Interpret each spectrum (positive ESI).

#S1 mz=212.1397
212.1398:44 <C10H18N3O2+ (precursor)>,
167.0702:40,
153.1022:139 <C8H13N2O+ (C2H5NO lost)>,
153.0907:164 <C9H13O2+ (CH5N3 lost)>,
152.1070:965 <C9H14NO+ (CH4N2O lost)>,
149.0598:59,
135.0805:99 <C9H11O+ (CH7N3O lost)>,
134.0965:72 <C9H12N+ (CH6N2O2 lost)>,
125.0598:43 <C7H9O2+ (C3H9N3 lost)>,
111.0807:49 <C7H11O+>,
110.0968:59 <C7H12N+>,
109.0651:80 <C7H9O+>,
108.0811:71 <C7H10N+>,
107.0858:106 <C8H11+>,
95.0496:63 <C6H7O+>,
93.0704:62 <C7H9+>,
85.0847:49,
85.0654:221 <C5H9O+>,
84.0813:999 <C5H10N+>,
79.0548:41 <C6H7+>
-> Ion formula probably C10H18N3O2+. The call may need more than this one scan. Confidence 0.82. Observed at 1.3 min.

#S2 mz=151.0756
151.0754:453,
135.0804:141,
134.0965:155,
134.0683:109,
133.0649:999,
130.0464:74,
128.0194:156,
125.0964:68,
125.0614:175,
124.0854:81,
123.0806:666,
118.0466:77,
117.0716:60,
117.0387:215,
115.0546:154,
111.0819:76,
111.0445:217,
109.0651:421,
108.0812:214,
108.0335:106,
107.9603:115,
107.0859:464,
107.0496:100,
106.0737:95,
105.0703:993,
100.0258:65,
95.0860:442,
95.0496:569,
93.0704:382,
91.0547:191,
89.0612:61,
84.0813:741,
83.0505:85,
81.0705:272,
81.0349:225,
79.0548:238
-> Neutral losses: H2O to 133.0649, C2H2O to 109.0651, CO2 to 107.0859, CH2O2 to 105.0703. Small ions: 135.0804 C9H11O+, 111.0445 C6H7O2+, 109.0651 C7H9O+, 107.0859 C8H11+, 107.0496 C7H7O+, 105.0703 C8H9+, 95.0860 C7H11+, 95.0496 C6H7O+, 93.0704 C7H9+, 91.0547 C7H7+, 81.0705 C6H9+, 79.0548 C6H7+. Formula: undetermined. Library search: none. Observed at 1.3 min.

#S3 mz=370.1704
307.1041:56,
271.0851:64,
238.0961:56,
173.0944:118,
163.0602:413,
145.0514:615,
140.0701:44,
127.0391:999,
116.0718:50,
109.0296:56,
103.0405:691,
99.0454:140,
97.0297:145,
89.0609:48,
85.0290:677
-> Small ions: 163.0602 C6H11O5+, 145.0514 C7H5N4+, 127.0391 C6H7O3+, 85.0290 C4H5O2+. Formula: undetermined. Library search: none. Observed at 1.2 min.

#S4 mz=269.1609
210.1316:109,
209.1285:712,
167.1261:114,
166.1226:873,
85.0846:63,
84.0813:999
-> Formula candidates: C12H21N4O3+, score 0.81. If right, neutral C12H20N4O3, [M+H]+. If C12H21N4O3+: fragments: 209.1285 C11H17N2O2+, 166.1226 C10H16NO+, 84.0813 C5H10N+. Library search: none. Observed at 1.5 min.

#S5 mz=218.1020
200.0920:275 <C9H14NO4+ (H2O lost)>,
199.1104:99,
194.9437:320,
181.0976:140,
173.1018:95,
172.0967:668 <C8H14NO3+ (CH2O2 lost)>,
156.1041:66,
155.0918:96,
154.0862:999 <C8H12NO2+ (CH2O2 + H2O lost)>,
138.0924:53 <C8H12NO+ (CH4O4 lost)>,
118.0866:369 <C5H12NO2+>,
114.0930:82,
112.0773:59,
101.0612:61,
101.0237:710 <C4H5O3+>,
100.0398:266 <C4H6NO2+>,
97.0662:70,
95.0870:57,
95.0503:48,
87.0447:112 <C4H7O2+>,
87.0202:60,
84.9612:64
-> Tentatively 2-(3-carboxypropanoylamino)-3-methylbutanoic acid, CC(C)C(NC(=O)CCC(=O)O)C(=O)O (C9H15NO5, [M+H]+). Confidence 0.69. Observed at 1.4 min.
Possible structures for C9H15NO5 [M+H]+ (probability): 2-(3-carboxypropanoylamino)-3-methylbutanoic acid, CC(C)C(NC(=O)CCC(=O)O)C(=O)O, p=0.69 | none of these, p=0.31

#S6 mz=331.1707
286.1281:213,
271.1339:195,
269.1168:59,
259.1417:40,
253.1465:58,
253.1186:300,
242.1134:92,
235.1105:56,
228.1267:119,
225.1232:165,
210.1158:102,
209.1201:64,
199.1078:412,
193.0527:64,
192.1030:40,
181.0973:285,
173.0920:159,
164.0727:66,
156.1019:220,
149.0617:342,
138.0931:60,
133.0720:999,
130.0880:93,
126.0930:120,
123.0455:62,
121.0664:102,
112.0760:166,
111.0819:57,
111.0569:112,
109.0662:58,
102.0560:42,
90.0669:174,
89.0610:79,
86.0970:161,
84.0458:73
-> Small ions: 112.0760 C6H10NO+, 86.0970 C5H12N+. Formula: undetermined. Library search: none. Observed at 1.5 min.

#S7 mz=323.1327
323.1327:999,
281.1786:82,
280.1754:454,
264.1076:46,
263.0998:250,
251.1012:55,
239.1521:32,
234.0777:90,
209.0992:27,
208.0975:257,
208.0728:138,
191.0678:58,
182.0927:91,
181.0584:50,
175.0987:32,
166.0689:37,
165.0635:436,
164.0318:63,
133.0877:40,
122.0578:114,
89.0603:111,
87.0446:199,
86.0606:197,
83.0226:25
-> Small ions: 89.0603 C4H9O2+, 87.0446 C4H7O2+, 86.0606 C4H8NO+. Formula: undetermined. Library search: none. Observed at 1.3 min.

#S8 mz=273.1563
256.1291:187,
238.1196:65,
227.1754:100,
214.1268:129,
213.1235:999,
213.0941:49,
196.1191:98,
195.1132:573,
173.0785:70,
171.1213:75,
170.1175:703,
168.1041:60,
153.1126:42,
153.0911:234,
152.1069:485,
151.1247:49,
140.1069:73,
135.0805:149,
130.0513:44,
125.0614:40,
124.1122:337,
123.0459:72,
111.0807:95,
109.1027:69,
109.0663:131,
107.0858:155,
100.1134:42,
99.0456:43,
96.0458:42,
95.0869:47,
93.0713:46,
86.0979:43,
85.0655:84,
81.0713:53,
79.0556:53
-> Neutral losses: NH3 to 256.1291. Formula candidates: C11H21N4O4+, score 0.76. If right, neutral C11H20N4O4, [M+H]+. If C11H21N4O4+: fragments: 256.1291 C11H18N3O4+, 238.1196 C11H16N3O3+, 213.1235 C10H17N2O3+, 195.1132 C10H15N2O2+, 170.1175 C9H16NO2+, 153.0911 C9H13O2+, 152.1069 C9H14NO+, 140.1069 C8H14NO+, 135.0805 C9H11O+, 124.1122 C8H14N+, 111.0807 C7H11O+, 107.0858 C8H11+, 85.0655 C5H9O+. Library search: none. Observed at 1.5 min.

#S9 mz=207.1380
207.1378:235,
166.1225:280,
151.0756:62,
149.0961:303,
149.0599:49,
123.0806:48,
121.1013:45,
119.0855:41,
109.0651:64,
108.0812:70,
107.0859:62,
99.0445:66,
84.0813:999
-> Small ions: 166.1225 C10H16NO+, 149.0961 C10H13O+, 109.0651 C7H9O+, 107.0859 C8H11+, 99.0445 C5H7O2+, 84.0813 C5H10N+. Formula: undetermined. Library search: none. Observed at 1.6 min.

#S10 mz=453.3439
228.1785:164,
227.1752:999 <C12H23N2O2+>,
227.1544:59 <C15H19N2+>,
209.1647:201 <C12H21N2O+>,
139.0389:79 <C7H7O3+>,
123.0457:45,
100.1124:350 <C6H14N+>
-> Ion formula probably C24H45N4O4+. Confidence 0.74. Observed at 1.4 min.

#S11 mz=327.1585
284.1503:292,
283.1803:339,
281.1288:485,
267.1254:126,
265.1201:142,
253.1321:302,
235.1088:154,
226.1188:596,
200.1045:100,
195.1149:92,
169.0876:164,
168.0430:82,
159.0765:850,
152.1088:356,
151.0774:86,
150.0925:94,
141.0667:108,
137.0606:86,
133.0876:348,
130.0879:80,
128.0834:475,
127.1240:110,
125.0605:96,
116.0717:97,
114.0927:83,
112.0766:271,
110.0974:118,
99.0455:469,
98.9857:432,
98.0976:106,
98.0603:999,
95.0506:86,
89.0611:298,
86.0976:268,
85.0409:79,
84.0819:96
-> Small ions: 98.0603 C5H8NO+. Formula: undetermined. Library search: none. Observed at 1.3 min.

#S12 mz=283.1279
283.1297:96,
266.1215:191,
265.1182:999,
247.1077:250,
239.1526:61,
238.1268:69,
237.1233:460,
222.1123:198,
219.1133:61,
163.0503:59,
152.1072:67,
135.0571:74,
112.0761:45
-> Neutral losses: H2O to 265.1182, 2 H2O to 247.1077, CH2O2 to 237.1233. Formula candidates: C13H19N2O5+, score 0.87. If right, neutral C13H18N2O5, [M+H]+. If C13H19N2O5+: assigned ions: 265.1182 C13H17N2O4+, 247.1077 C13H15N2O3+, 237.1233 C12H17N2O3+, 222.1123 C12H16NO3+, 219.1133 C12H15N2O2+, 163.0503 C8H7N2O2+, 152.1072 C9H14NO+, 112.0761 C6H10NO+. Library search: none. Observed at 1.4 min.

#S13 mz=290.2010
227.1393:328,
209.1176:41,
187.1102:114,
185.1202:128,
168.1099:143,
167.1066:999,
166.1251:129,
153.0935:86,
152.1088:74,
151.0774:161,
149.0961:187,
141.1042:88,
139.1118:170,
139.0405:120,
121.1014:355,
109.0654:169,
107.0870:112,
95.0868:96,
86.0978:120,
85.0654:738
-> Small ions: 139.1118 C9H15O+, 85.0654 C5H9O+. Formula: undetermined. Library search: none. Observed at 1.3 min.

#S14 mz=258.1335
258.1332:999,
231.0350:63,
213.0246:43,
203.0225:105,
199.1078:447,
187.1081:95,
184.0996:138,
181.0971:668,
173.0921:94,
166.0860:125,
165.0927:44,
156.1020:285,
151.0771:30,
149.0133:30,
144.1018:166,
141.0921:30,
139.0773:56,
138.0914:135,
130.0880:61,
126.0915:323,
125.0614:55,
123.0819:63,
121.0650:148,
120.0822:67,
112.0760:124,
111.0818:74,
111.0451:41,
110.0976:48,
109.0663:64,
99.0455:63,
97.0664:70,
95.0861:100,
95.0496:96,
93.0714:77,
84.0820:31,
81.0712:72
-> Neutral losses: C5H8O4 to 126.0915, C6H10O4 to 112.0760. Small ions: 156.1020 C8H14NO2+, 144.1018 C7H14NO2+, 138.0914 C8H12NO+, 126.0915 C7H12NO+, 121.0650 C8H9O+, 112.0760 C6H10NO+, 95.0861 C7H11+, 95.0496 C6H7O+. Formula: undetermined. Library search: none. Observed at 1.2 min.

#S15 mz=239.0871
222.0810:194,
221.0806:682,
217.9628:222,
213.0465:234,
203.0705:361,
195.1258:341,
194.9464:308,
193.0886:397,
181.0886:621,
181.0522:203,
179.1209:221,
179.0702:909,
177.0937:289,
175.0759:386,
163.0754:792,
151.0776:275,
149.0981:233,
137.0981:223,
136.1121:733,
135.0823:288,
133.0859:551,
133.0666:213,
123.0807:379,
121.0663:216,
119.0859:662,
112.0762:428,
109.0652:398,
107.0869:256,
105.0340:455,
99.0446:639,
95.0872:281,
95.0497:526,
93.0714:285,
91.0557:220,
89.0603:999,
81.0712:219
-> Small ions: 133.0859 C6H13O3+, 119.0859 C9H11+, 112.0762 C6H10NO+, 109.0652 C7H9O+, 99.0446 C5H7O2+, 95.0497 C6H7O+. Formula: undetermined. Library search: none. Observed at 1.4 min.

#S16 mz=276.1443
259.1161:47,
230.1422:55,
217.1302:142,
216.1230:999 <C10H18NO4+ (C2H4O2 lost)>,
199.1178:45,
198.1124:256 <C10H16NO3+ (C2H6O3 lost)>,
170.1177:149 <C9H16NO2+>,
153.0929:46,
152.1071:80 <C9H14NO+>,
129.0564:63,
123.0822:63,
113.1089:44,
111.0457:69,
95.0861:131 <C7H11+>,
76.0407:59
-> Likely formula C12H21NO6 ([M+H]+, ion C12H22NO6+). Likely class: Carboxylic acids and derivatives. Confidence 0.83. Observed at 1.3 min.

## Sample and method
Organism listed for the study: Bike
Acquired on: Q Exactive
Study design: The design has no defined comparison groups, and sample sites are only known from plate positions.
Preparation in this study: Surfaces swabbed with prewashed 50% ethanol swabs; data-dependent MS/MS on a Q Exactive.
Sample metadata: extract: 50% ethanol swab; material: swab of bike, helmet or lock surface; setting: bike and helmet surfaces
Title: Wide MS Course Human Habitat Group 1
